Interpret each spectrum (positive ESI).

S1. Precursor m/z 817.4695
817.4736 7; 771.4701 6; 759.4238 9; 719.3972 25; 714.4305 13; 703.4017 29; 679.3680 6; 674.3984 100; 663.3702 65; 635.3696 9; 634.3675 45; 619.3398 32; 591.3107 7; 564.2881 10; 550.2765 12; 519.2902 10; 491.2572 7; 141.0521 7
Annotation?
Best ion formula, uncertain: C43H70NaO13+. This scan alone may not settle the call. It comes off at 5.4 min.
Fragment ions: 141.0521 C5H10NaO3+; 491.2572 C25H40NaO8+; 619.3398 C32H52NaO10+; 759.4238 C40H64NaO12+ (C3H6O lost); 817.4736 C43H70NaO13+ precursor

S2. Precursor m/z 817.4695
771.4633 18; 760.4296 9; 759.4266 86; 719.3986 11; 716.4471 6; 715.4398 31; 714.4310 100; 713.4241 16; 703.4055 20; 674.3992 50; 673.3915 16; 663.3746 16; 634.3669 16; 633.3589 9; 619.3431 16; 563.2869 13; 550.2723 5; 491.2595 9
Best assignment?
Best ion formula, uncertain: C43H70NaO13+. This scan alone may not settle the call. It comes off at 5.3 min.
Fragment ions: 563.2869 C30H43O10+; 771.4633 C42H68NaO11+ (CH2O2 lost)

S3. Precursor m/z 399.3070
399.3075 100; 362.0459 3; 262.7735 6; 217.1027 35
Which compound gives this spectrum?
Best ion formula, uncertain: C21H44NaO5+. It comes off at 6.3 min.
Fragment ions: 217.1027 C8H18NaO5+; 399.3075 C21H44NaO5+ precursor
Structure candidates for C21H44O5 [M+Na]+, most likely first: 2-[2-[2-(2-tridecoxyethoxy)ethoxy]ethoxy]ethanol, CCCCCCCCCCCCCOCCOCCOCCOCCO, p=0.48; none of these, p=0.52

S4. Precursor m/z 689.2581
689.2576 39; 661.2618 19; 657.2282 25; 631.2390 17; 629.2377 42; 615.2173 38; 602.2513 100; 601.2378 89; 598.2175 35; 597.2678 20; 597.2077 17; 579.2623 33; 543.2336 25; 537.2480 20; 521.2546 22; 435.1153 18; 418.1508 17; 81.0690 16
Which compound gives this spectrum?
Ion C37H38N4NaO8+, likely [M+Na]+ of C37H38N4O8; structure open. This ion alone may not settle the call. It comes off at 5.4 min.
Fragment ions: 81.0690 C6H9+; 579.2623 C34H35N4O5+; 615.2173 C34H32N4NaO6+ (C3H6O2 lost); 631.2390 C36H36N2NaO7+ (CH2N2O lost); 657.2282 C36H34N4NaO7+ (CH4O lost); 661.2618 C36H38N4NaO7+ (CO lost); 689.2576 C37H38N4NaO8+ precursor

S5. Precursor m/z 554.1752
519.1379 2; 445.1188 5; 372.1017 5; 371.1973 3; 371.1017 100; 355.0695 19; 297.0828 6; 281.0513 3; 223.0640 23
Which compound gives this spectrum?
Reads as siloxane background ion. It comes off at 5.3 min.

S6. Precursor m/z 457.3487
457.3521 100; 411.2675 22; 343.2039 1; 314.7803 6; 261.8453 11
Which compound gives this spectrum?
Best ion formula, uncertain: C24H50NaO6+. This scan alone may not settle the call. It comes off at 6.6 min.

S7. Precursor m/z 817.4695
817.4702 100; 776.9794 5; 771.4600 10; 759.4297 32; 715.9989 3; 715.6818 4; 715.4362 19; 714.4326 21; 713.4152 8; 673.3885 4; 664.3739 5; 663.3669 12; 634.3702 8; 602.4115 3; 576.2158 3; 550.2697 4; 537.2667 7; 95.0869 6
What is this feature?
Best ion formula, uncertain: C43H70NaO13+. It comes off at 5.2 min.
Fragment ions: 550.2697 C27H43NaO10+•; 663.3669 C34H56NaO11+; 664.3739 C34H57NaO11+•; 771.4600 C42H68NaO11+ (CH2O2 lost); 817.4702 C43H70NaO13+ precursor

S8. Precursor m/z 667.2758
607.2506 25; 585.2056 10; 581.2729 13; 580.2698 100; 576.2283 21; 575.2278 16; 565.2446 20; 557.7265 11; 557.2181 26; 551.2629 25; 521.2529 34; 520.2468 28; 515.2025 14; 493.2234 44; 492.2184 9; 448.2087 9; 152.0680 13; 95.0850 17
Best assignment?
Ion C37H39N4O8+, likely [M+H]+ of C37H38N4O8; structure open. Likely class: Tetrapyrroles and derivatives. This scan alone may not settle the call. It comes off at 5.2 min.
Fragment ions: 95.0850 C7H11+; 515.2025 C31H31O7+; 565.2446 C33H33N4O5+; 575.2278 C34H31N4O5+ (C3H8O3 lost); 576.2283 C35H32N2O6+•; 580.2698 C36H38NO6+ (CHN3O2 lost); 607.2506 C35H35N4O6+ (C2H4O2 lost)

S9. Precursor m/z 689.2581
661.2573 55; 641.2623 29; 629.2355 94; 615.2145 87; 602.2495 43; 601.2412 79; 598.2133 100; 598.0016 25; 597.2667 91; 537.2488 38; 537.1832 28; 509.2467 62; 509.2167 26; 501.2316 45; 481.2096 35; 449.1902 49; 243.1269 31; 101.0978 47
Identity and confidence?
Best ion formula, uncertain: C37H38N4NaO8+. This ion alone may not settle the call. It comes off at 5.4 min.
Fragment ions: 509.2467 C35H34NaO2+; 615.2145 C37H31N2O7+ (H7N2NaO lost); 629.2355 C35H34N4NaO6+ (C2H4O2 lost); 641.2623 C35H37N4O8+ (C2HNa lost); 661.2573 C36H38N4NaO7+ (CO lost)

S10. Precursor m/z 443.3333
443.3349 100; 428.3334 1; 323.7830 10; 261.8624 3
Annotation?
Best ion formula, uncertain: C23H48NaO6+. This scan alone may not settle the call. It comes off at 6.8 min.

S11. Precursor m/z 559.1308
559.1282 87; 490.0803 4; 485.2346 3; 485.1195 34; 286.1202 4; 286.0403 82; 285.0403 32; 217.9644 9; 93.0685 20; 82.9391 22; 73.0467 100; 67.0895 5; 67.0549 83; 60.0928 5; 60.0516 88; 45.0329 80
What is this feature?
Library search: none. Formula: undetermined. Low-mass fragments fit 67.0549 C5H7+, 45.0329 C2H5O+. It comes off at 5.2 min.

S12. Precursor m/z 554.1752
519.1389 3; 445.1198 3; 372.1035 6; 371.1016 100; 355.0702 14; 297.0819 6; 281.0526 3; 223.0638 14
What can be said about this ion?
Reads as siloxane background ion. It comes off at 5.3 min.

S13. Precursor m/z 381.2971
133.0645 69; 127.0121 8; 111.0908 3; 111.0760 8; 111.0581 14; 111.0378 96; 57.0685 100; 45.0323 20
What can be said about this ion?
The ion is C21H42NaO4+. This ion alone may not settle the call. It comes off at 5.3 min.

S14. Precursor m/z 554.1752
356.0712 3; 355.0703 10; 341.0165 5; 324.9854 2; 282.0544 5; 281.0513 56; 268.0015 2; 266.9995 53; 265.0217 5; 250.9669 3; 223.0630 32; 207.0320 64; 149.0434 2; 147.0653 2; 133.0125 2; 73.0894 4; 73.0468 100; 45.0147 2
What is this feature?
Reads as siloxane background ion. It comes off at 5.3 min.

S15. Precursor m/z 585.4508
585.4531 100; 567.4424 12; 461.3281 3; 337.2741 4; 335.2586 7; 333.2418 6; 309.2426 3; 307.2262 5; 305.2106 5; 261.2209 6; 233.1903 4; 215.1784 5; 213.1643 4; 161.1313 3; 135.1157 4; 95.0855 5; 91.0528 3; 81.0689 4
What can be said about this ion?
Best ion formula, uncertain: C37H61O5+. Likely class: Glycerolipids. It comes off at 6.0 min.
Fragment ions: 81.0689 C6H9+; 95.0855 C7H11+; 135.1157 C10H15+; 161.1313 C12H17+; 213.1643 C16H21+; 215.1784 C16H23+; 233.1903 C16H25O+; 261.2209 C18H29O+; 305.2106 C19H29O3+; 307.2262 C19H31O3+; 309.2426 C19H33O3+; 333.2418 C21H33O3+; 335.2586 C21H35O3+; 337.2741 C21H37O3+; 461.3281 C28H45O5+; 567.4424 C37H59O4+ (H2O lost); 585.4531 C37H61O5+ precursor

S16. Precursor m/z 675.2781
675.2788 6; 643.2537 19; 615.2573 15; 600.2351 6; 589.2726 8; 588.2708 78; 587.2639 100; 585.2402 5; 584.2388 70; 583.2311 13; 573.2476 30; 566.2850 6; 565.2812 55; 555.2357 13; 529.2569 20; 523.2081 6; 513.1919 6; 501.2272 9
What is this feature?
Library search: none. Ranked ion formulas (unconfirmed): C31H48O14P+, score 0.54; C36H44NaO11+, score 0.09. Top candidate: [M+H]+ of C31H47O14P. Assuming C31H48O14P+: fragments: 643.2537 C30H44O13P+, 615.2573 C29H44O12P+, 587.2639 C28H44O11P+, 583.2311 C28H40O11P+, 573.2476 C27H42O11P+, 555.2357 C27H40O10P+, 529.2569 C26H42O9P+, 523.2081 C26H36O9P+, 501.2272 C24H38O9P+. Precursor loses CH4O to 643.2537, C2H4O2 to 615.2573. It comes off at 5.8 min.

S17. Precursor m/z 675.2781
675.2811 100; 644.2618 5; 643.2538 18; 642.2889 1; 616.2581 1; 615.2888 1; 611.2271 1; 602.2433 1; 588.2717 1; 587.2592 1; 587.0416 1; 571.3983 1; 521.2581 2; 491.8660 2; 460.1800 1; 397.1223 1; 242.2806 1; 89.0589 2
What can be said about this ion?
Ion C37H40N4NaO7+, likely [M+Na]+ of C37H40N4O7; structure open. This scan alone may not settle the call. It comes off at 6.1 min.
Fragment ions: 587.2592 C34H36N4NaO4+ (C3H4O3 lost); 643.2538 C36H36N4NaO6+ (CH4O lost); 644.2618 C36H37N4NaO6+•; 675.2811 C37H40N4NaO7+ precursor
Structure candidates for C37H40N4O7 [M+Na]+, most likely first: C=Cc1c(C)c2cc3nc(c4c5nc(cc6[nH]c(cc1[nH]2)c(C)c6CC)C(C)=C5C(=O)OC4(OC)C(=O)OC)C(CCC(=O)OC)C3C, p=0.13; C=Cc1c(C)c2cc3nc(c(C(=O)C(=O)OC)c4nc(cc5[nH]c(cc1[nH]2)c(C)c5CC)C(C)=C4C(=O)OC)C(CCC(=O)OC)C3C (in silico), p=0.03; none of these, p=0.84

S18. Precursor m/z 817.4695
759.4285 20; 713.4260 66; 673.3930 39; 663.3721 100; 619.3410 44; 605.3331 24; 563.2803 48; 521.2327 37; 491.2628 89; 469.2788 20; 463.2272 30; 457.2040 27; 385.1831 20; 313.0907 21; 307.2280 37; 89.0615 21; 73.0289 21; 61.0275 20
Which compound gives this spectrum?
Best ion formula, uncertain: C43H70NaO13+. This scan alone may not settle the call. It comes off at 5.2 min.
Fragment ions: 61.0275 C2H5O2+; 73.0289 C3H5O2+; 307.2280 C19H31O3+; 463.2272 C23H36NaO8+; 521.2327 C25H38NaO10+; 605.3331 C33H49O10+; 619.3410 C32H52NaO10+

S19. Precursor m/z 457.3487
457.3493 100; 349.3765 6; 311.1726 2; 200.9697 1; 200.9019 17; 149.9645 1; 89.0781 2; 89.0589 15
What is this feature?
Best ion formula, uncertain: C24H50NaO6+. This scan alone may not settle the call. It comes off at 6.6 min.

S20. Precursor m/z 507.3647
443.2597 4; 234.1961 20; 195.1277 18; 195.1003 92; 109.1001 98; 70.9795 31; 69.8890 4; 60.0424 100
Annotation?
Best ion formula, uncertain: C28H52NaO6+. This scan alone may not settle the call. It comes off at 6.0 min.
Fragment ions: 109.1001 C8H13+; 195.1003 C11H15O3+

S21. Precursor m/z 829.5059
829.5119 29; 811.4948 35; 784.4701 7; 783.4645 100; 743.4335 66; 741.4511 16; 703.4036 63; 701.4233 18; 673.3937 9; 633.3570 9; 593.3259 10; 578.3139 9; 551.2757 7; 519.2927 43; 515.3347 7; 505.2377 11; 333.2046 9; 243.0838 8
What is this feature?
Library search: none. Formula: undetermined. Precursor loses H2O to 811.4948, C2H6O to 783.4645. It comes off at 5.2 min.

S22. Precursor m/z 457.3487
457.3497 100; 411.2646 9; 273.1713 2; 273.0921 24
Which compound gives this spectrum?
Best ion formula, uncertain: C24H50NaO6+. This scan alone may not settle the call. It comes off at 6.6 min.

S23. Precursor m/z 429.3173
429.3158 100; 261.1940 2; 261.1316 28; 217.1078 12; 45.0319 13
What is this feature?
Ion C22H46NaO6+, likely [M+Na]+ of C22H46O6; structure open. Likely class: Organooxygen compounds. This scan alone may not settle the call. It comes off at 6.8 min.
Fragment ions: 261.1316 C10H22NaO6+; 429.3158 C22H46NaO6+ precursor
Structure candidates for C22H46O6 [M+Na]+, most likely first: Laureth-5, CCCCCCCCCCCCOCCOCCOCCOCCOCCO, p=0.19; CCCCCCCCCCC(C)OCCOCCOCCOCCOCCO, p=0.13; CCCCCCCCC(C)CCOCCOCCOCCOCCOCCO, p=0.04; none of these, p=0.64

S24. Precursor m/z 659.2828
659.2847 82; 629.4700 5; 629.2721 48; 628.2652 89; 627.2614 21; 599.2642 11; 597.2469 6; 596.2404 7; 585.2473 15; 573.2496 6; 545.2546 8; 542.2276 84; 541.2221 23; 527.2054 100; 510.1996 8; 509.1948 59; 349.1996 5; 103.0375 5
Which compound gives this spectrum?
Ion C37H40N4NaO6+, likely [M+Na]+ of C37H40N4O6; structure open. It comes off at 5.9 min.
Fragment ions: 628.2652 C36H37N4NaO5+•; 629.2721 C36H38N4NaO5+ (CH2O lost); 659.2847 C37H40N4NaO6+ precursor
Structure candidates for C37H40N4O6 [M+Na]+, most likely first: C=CC1=C(C)C2=CC3=NC(=C(CC(=O)OC)C4=NC(=CC5=NC(=CC1=N2)C(C)=C5CC)C(C)=C4C(=O)OC)C(CCC(=O)OC)C3C, p=0.19; C=Cc1c2[nH]c(c1C)C=C1NC(=C3c4[nH]c(c(C)c4C(=O)C3C(=O)OC)C=c3[nH]c(c(C=O)c3CC)=C2)C(CCC(=O)OCC)C1C, p=0.19; none of these, p=0.62

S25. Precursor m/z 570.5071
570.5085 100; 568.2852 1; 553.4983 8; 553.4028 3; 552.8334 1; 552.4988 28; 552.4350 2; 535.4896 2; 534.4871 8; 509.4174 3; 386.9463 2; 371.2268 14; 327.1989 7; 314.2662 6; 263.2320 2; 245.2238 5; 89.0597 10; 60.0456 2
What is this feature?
Ion C34H68NO5+, likely [M+H]+ of C34H67NO5; structure open. It comes off at 6.7 min.
Fragment ions: 314.2662 C18H36NO3+; 534.4871 C34H64NO3+ (2 H2O lost); 552.4988 C34H66NO4+ (H2O lost); 570.5085 C34H68NO5+ precursor

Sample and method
Sample origin: Thapsia garganica
Preparation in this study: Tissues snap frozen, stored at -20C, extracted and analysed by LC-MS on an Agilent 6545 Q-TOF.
Study: Thapsia Chemical Defense
